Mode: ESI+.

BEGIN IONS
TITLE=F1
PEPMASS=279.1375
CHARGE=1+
79.0545 6 C6H7+
81.0701 8 C6H9+
91.0544 5 C7H7+
93.0699 6 C7H9+
95.0855 5 C7H11+
103.0543 9 C8H7+
105.0701 5 C8H9+
107.0492 25 C7H7O+
107.0857 6 C8H11+
109.0649 4 C7H9O+
116.0621 5
117.0699 10 C9H9+
119.0855 5 C9H11+
123.0440 5 C7H7O2+
125.0962 5
129.0699 5 C10H9+
131.0492 40 C9H7O+
132.0570 34 C9H8O+•
133.0649 9 C9H9O+
133.1013 6 C10H13+
135.0803 9
143.0858 6 C11H11+
145.0646 4 C10H9O+
157.1015 4 C12H13+
171.0806 6 C12H11O+
185.0962 5 C13H13O+
199.0754 24 C13H11O2+
211.0755 45 C14H11O2+
219.0811 4 C16H11O+
223.0756 17 C15H11O2+
225.0912 38 C15H13O2+
237.0912 59 C16H13O2+
251.1070 10 C17H15O2+
261.1269 10 C19H17O+
261.1856 5
279.1368 100 precursor
END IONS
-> Ion C19H19O2+, likely [M+H]+ of C19H18O2; structure open. Confidence 0.81. RT = 3.3 min.
Structure candidates, most likely first: Oc1ccc2cc1Oc1ccc(cc1)CCC=CC=CC2 as [M+H]+: 26%; Oc1ccc2cc1Oc1ccc(cc1)CCC=CC(O)CC2 as [M+H-H2O]+: 4%; not listed: 70%

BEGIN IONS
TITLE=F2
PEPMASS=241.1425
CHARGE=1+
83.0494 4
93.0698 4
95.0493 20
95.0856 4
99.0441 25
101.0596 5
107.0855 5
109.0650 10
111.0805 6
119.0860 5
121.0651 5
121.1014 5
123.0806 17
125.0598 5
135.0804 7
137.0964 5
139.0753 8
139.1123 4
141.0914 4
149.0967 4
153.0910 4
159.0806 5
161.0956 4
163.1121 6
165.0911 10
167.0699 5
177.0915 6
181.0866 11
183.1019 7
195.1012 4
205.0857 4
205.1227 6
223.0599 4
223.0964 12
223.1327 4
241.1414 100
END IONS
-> Losses from the precursor: H2O to 223.1327, C2H6O to 195.1012, C6H10O4 to 95.0856. Low-mass fragments fit 163.1121 C11H15O+, 149.0967 C10H13O+, 141.0914 C8H13O2+, 139.1123 C9H15O+, 137.0964 C9H13O+, 125.0598 C7H9O2+, 121.1014 C9H13+, 121.0651 C8H9O+, 119.0860 C9H11+, 111.0805 C7H11O+, 109.0650 C7H9O+, 107.0855 C8H11+, 101.0596 C5H9O2+, 99.0441 C5H7O2+, 95.0856 C7H11+, 95.0493 C6H7O+, 93.0698 C7H9+, 83.0494 C5H7O+. No formula scored well. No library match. RT = 2.1 min

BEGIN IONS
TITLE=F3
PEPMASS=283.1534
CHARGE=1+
81.0699 10 C6H9+
85.0648 8 C5H9O+
93.0699 9 C7H9+
95.0494 22 C6H7O+
95.0857 8 C7H11+
97.0648 10 C6H9O+
99.0441 28 C5H7O2+
101.0596 8 C5H9O2+
107.0853 11 C8H11+
109.0648 18 C7H9O+
109.1012 8 C8H13+
111.0806 10 C7H11O+
119.0856 8 C9H11+
121.0288 8 C7H5O2+
121.0648 8 C8H9O+
123.0804 13
125.0593 8 C7H9O2+
125.0956 9
127.1117 8 C8H15O+
135.0801 9
137.0959 8 C9H13O+
139.0754 9 C8H11O2+
145.1013 10 C11H13+
149.0962 13 C10H13O+
153.0915 10 C9H13O2+
155.0706 8 C8H11O3+
159.1169 9 C12H15+
161.0959 12 C11H13O+
181.0498 33 C9H9O4+
197.1174 9 C11H17O3+
205.1220 15 C13H17O2+
207.1014 11 C12H15O3+
229.1226 8 C15H17O2+
247.1329 17 C15H19O3+
265.1432 36 C15H21O4+
283.1534 100 precursor
END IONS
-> Ion formula C15H23O5+; adduct and structure open. A better scan would help confirm this. Confidence 0.97. RT = 2.9 min

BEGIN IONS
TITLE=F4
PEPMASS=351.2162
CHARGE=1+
93.0698 5 C7H9+
95.0856 5 C7H11+
99.0441 9 C5H7O2+
99.0807 3 C6H11O+
101.0596 5 C5H9O2+
107.0857 6 C8H11+
109.0648 4 C7H9O+
111.0803 5 C7H11O+
119.0854 4 C9H11+
123.0805 7
125.0597 4 C7H9O2+
125.0959 9
135.0806 4
137.0959 4 C9H13O+
139.0754 4 C8H11O2+
145.1011 6 C11H13+
147.1165 3 C11H15+
149.0961 8 C10H13O+
153.0910 4 C9H13O2+
159.1167 4 C12H15+
165.0908 4 C10H13O2+
167.1065 7 C10H15O2+
183.1012 5 C10H15O3+
189.1275 6 C13H17O+
195.1005 4
205.1228 5 C13H17O2+
209.1166 5 C12H17O3+
223.1311 5
251.1246 5
257.1531 4 C17H21O2+
275.1638 4 C17H23O3+
293.1725 36
315.1950 7 C20H27O3+
333.1674 6
333.2058 10 C20H29O4+
351.2152 100 precursor
END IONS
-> Ion formula C20H31O5+; adduct and structure open. Confidence 1.00. RT = 3.2 min

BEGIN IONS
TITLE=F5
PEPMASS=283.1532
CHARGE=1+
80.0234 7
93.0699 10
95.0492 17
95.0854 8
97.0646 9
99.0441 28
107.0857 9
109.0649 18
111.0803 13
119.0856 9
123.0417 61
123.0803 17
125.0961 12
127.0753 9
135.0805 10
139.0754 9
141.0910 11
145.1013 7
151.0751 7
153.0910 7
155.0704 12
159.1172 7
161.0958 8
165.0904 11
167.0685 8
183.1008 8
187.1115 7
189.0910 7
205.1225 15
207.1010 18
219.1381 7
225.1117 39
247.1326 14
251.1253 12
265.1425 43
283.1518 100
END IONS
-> Losses from the precursor: H2O to 265.1425, 2 H2O to 247.1326, CH2O2 + H2O to 219.1381. Low-mass fragments fit 159.1172 C12H15+, 155.0704 C8H11O3+, 145.1013 C11H13+, 141.0910 C8H13O2+, 127.0753 C7H11O2+, 119.0856 C9H11+, 111.0803 C7H11O+, 109.0649 C7H9O+, 107.0857 C8H11+, 99.0441 C5H7O2+, 97.0646 C6H9O+, 95.0854 C7H11+, 95.0492 C6H7O+, 93.0699 C7H9+. No formula scored well. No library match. RT = 2.8 min

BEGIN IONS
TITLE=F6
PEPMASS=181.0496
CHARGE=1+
79.0544 2 C6H7+
81.0702 2 C6H9+
82.0415 3
83.0493 2 C5H7O+
85.0285 7 C4H5O2+
91.0543 2 C7H7+
93.0336 2 C6H5O+
93.0699 6 C7H9+
95.0491 6 C6H7O+
95.0856 1
97.0649 5 C6H9O+
99.0440 2 C5H7O2+
105.0699 1
107.0856 5
108.0205 2
109.0650 2 C7H9O+
110.0361 5 C6H6O2+•
111.0441 4 C6H7O2+
111.0805 2
121.0648 5
121.1012 11
123.0441 3 C7H7O2+
123.0803 3
125.0597 4 C7H9O2+
135.0803 7
135.1169 3
138.0310 3 C7H6O3+•
139.0755 2
142.0262 4 C6H6O4+•
145.1015 3
153.0544 4 C8H9O3+
153.0905 1
163.0759 4
163.1116 6
171.0652 20
181.0495 100 precursor
END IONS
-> Ion formula C9H9O4+; adduct and structure open. Confidence 1.00. RT = 3.0 min

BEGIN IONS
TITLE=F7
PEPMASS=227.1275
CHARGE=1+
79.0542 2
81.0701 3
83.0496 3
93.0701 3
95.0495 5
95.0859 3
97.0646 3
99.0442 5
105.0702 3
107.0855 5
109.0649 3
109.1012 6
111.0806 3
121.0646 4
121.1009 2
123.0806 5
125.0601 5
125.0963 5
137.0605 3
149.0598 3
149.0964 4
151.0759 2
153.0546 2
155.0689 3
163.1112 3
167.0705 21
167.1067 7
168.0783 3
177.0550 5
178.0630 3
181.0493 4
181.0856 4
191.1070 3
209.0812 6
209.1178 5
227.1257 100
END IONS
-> Losses from the precursor: H2O to 209.1178, C2H6O to 181.0856, C2H4O2 to 167.1067, CH2O2 + H2O to 163.1112. Tentative formulas, best first: C12H19O4+ 0.87. If right, neutral C12H18O4, [M+H]+. Assuming C12H19O4+: assigned ions: 209.1178 C12H17O3+, 191.1070 C12H15O2+, 181.0856 C10H13O3+, 167.1067 C10H15O2+, 167.0705 C9H11O3+, 163.1112 C11H15O+, 153.0546 C8H9O3+, 151.0759 C9H11O2+, 149.0964 C10H13O+, 149.0598 C9H9O2+, 137.0605 C8H9O2+, 125.0601 C7H9O2+, 121.1009 C9H13+, 121.0646 C8H9O+, 111.0806 C7H11O+, 109.1012 C8H13+, 109.0649 C7H9O+, 107.0855 C8H11+, 105.0702 C8H9+, 99.0442 C5H7O2+, 97.0646 C6H9O+, 95.0859 C7H11+, 95.0495 C6H7O+, 93.0701 C7H9+, 83.0496 C5H7O+, 81.0701 C6H9+, 79.0542 C6H7+. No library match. RT = 2.0 min

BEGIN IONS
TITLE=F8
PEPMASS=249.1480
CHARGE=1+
81.0701 14 C6H9+
91.0544 10 C7H7+
93.0700 12 C7H9+
95.0854 10 C7H11+
99.0441 30 C5H7O2+
105.0700 22 C8H9+
107.0854 15 C8H11+
109.0647 13 C7H9O+
119.0856 18 C9H11+
121.0648 11 C8H9O+
123.0806 11
129.0696 10 C10H9+
131.0856 97 C10H11+
133.1009 13 C10H13+
135.0803 13
143.0856 24 C11H11+
145.1012 95 C11H13+
147.0805 11 C10H11O+
147.1171 18 C11H15+
149.0965 11 C10H13O+
157.1013 13 C12H13+
159.0803 13 C11H11O+
161.0963 25 C11H13O+
161.1325 10 C12H17+
163.1116 11 C11H15O+
169.1010 9 C13H13+
171.1169 76 C13H15+
173.0961 75 C12H13O+
185.1327 27 C14H17+
189.1275 55 C13H17O+
191.1066 100 C12H15O2+
195.1169 9 C15H15+
203.1427 13 C14H19O+
213.1275 29 C15H17O+
231.1382 60 C15H19O2+
249.1480 71 precursor
END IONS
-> Tentative composition C15H21O3+. A better scan would help confirm this. Confidence 0.82. RT = 3.3 min

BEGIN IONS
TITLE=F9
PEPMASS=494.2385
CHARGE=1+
85.0285 14 C4H5O2+
97.0288 5 C5H5O2+
107.0492 10 C7H7O+
131.0492 13 C9H7O+
133.0648 34 C9H9O+
145.9151 5
177.0910 12 C11H13O2+
184.0735 7
199.0760 9 C13H11O2+
211.0755 22 C14H11O2+
225.0916 13 C15H13O2+
237.0910 15 C16H13O2+
279.1379 100
297.1477 33 C19H21O3+
404.8990 5
END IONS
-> Ion C25H36NO9+, likely [M+NH4]+ of C25H32O9; structure open. Likely class: Lignan glycosides. Confidence 0.98. RT = 2.6 min.
Structure candidates for C25H32O9 [M+NH4]+, most likely first: OCC1OC(Oc2ccc3cc2Oc2ccc(cc2)CCC(O)CC(O)CC3)C(O)C(O)C1O (in silico): 10%; not listed: 90%

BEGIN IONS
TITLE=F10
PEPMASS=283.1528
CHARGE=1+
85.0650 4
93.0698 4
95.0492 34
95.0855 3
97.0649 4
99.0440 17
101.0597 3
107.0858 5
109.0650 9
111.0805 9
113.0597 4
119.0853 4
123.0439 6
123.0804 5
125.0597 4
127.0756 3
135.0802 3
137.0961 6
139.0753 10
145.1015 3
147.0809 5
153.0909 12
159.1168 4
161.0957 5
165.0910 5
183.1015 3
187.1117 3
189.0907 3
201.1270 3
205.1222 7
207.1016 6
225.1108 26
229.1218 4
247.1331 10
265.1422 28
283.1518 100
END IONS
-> Losses from the precursor: H2O to 265.1422, 3 H2O to 229.1218. Low-mass fragments fit 159.1168 C12H15+, 145.1015 C11H13+, 137.0961 C9H13O+, 127.0756 C7H11O2+, 125.0597 C7H9O2+, 123.0439 C7H7O2+, 119.0853 C9H11+, 113.0597 C6H9O2+, 111.0805 C7H11O+, 109.0650 C7H9O+, 107.0858 C8H11+, 101.0597 C5H9O2+, 99.0440 C5H7O2+, 97.0649 C6H9O+, 95.0855 C7H11+, 95.0492 C6H7O+, 93.0698 C7H9+, 85.0650 C5H9O+. No formula scored well. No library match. RT = 2.7 min

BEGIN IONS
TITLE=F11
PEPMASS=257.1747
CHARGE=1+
93.0698 14 C7H9+
95.0491 24 C6H7O+
97.0649 12 C6H9O+
99.0441 21 C5H7O2+
101.0596 12 C5H9O2+
107.0856 9 C8H11+
109.0648 19 C7H9O+
111.0804 100 C7H11O+
121.0645 8 C8H9O+
121.1012 10 C9H13+
123.0804 9
125.0967 19
133.1012 9 C10H13+
135.0802 10
141.0907 11 C8H13O2+
144.0810 19
145.1012 9 C11H13+
149.0963 14
153.0907 11 C9H13O2+
157.0650 13
161.0959 12 C11H13O+
169.0650 27
181.1213 16
183.0805 22
185.0963 13
187.0753 8
197.0594 13
197.0959 18
199.0750 14
199.0964 52 C10H15O4+
211.1127 18
215.0704 37
221.1171 9
221.1534 13 C14H21O2+
239.1219 11
239.1646 10 C14H23O3+
END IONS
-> Ion formula C14H25O4+; adduct and structure open. A better scan would help confirm this. Confidence 0.92. RT = 2.5 min

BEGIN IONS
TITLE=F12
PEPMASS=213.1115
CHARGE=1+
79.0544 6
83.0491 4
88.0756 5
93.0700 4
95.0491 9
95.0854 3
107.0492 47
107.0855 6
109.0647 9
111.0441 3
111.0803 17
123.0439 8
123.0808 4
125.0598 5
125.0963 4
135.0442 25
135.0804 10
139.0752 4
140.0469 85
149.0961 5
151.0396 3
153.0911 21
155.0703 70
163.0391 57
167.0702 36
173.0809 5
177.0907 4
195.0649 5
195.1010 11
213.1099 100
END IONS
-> Losses from the precursor: H2O to 195.1010, C2H6O to 167.0702, C2H4O2 to 153.0911. Low-mass fragments fit 173.0809 C8H13O4+, 155.0703 C8H11O3+, 149.0961 C10H13O+, 125.0598 C7H9O2+, 123.0439 C7H7O2+, 111.0803 C7H11O+, 109.0647 C7H9O+, 107.0855 C8H11+, 107.0492 C7H7O+, 95.0491 C6H7O+, 88.0756 C4H10NO+, 79.0544 C6H7+. No formula scored well. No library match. RT = 1.9 min

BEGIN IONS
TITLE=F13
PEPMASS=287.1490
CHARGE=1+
103.0542 3
105.0700 2
107.0492 38 C7H7O+
131.0491 3
135.0805 18
163.0754 43
167.0703 100 C9H11O3+
180.0782 3
193.0858 5 C11H13O3+
195.1016 29 C11H15O3+
211.0970 4
213.1123 21 C11H17O4+
END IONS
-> [M+H]+ of C14H22O6; best candidate, uncertain: COc1cc(CCCO)cc(OC)c1OC(CO)CO. Likely class: Benzene and substituted derivatives. Confidence 0.68. RT = 2.4 min.
Structure candidates for C14H22O6 [M+H]+, most likely first: COc1cc(CCCO)cc(OC)c1OC(CO)CO: 68%; not listed: 32%

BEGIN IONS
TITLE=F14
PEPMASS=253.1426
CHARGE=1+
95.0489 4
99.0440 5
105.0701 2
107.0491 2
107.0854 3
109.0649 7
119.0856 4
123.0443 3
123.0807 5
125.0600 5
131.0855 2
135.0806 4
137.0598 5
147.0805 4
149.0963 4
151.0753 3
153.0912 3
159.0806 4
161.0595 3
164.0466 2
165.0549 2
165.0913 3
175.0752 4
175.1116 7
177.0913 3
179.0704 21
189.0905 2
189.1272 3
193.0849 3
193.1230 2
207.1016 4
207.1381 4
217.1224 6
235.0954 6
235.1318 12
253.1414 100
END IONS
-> Losses from the precursor: H2O to 235.1318, 2 H2O to 217.1224, CH2O2 to 207.1381, C2H6O to 207.1016. Low-mass fragments fit 165.0913 C10H13O2+, 153.0912 C9H13O2+, 149.0963 C10H13O+, 131.0855 C10H11+, 125.0600 C7H9O2+, 123.0443 C7H7O2+, 119.0856 C9H11+, 109.0649 C7H9O+, 107.0854 C8H11+, 107.0491 C7H7O+, 105.0701 C8H9+, 99.0440 C5H7O2+, 95.0489 C6H7O+. No formula scored well. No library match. RT = 2.4 min

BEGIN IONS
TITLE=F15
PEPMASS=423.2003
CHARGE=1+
105.0700 4
107.0492 6 C7H7O+
121.0647 2
131.0491 7 C9H7O+
133.0647 6 C9H9O+
137.0598 3
145.0648 3
151.0752 3
161.0598 7 C10H9O2+
163.0754 15 C10H11O2+
167.0703 100 C9H11O3+
175.0759 2
179.0707 2
181.0857 4 C10H13O3+
187.0756 4
193.0859 17 C11H13O3+
201.0906 2
219.1019 3
233.1174 3
355.1538 3
405.1866 2
END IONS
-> [M+H]+ of C22H30O8; best candidate, uncertain: 5,5'-Dimethoxysecoisolariciresinol, COc1cc(CC(CO)C(CO)Cc2cc(OC)c(O)c(OC)c2)cc(OC)c1O. Likely class: Dibenzylbutane lignans. Confidence 0.56. RT = 3.0 min.
Structure candidates for C22H30O8 [M+H]+, most likely first: 5,5'-Dimethoxysecoisolariciresinol, COc1cc(CC(CO)C(CO)Cc2cc(OC)c(O)c(OC)c2)cc(OC)c1O: 56%; COc1cc(CC(O)C(O)CC(O)CCc2cc(OC)c(O)c(OC)c2)ccc1O: 4%; not listed: 40%

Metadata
Source given for the study: Homo sapiens
Acquired on: Q Exactive
Run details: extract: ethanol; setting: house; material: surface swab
Dataset: Homechem LCMS data
Keywords: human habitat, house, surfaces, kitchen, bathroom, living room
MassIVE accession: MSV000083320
